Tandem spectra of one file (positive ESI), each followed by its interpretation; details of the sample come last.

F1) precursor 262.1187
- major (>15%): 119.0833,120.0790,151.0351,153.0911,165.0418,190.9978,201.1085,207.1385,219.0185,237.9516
Ion formula probably C13H16N3O3+. Elutes at 112 s.

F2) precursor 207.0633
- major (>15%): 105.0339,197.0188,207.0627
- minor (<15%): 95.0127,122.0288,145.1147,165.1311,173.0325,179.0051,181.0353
By mass alone: 95.0127 C5H3O2+. No confident formula. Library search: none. Elutes at 51 s.

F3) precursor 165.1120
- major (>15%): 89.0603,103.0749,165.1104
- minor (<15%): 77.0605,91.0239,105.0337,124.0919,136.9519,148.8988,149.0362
Tentatively Triethylene glycol monomethyl ether, COCCOCCOCCO or a related isomer (C7H16O4, [M+H]+). Elutes at 48 s.
Peak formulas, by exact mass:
77.0605 C3H9O2+ loss of C4H8O2
89.0603 C4H9O2+ loss of C3H8O2
103.0749 C5H11O2+ loss of C2H6O2
165.1104 C7H17O4+ precursor
Chance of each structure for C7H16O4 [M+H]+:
39% Triethylene glycol monomethyl ether, COCCOCCOCCO
61% something else

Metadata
Organism or sample type: Homo sapiens
Acquired on: maXis
Material: feces
Title: Danone fermentation study
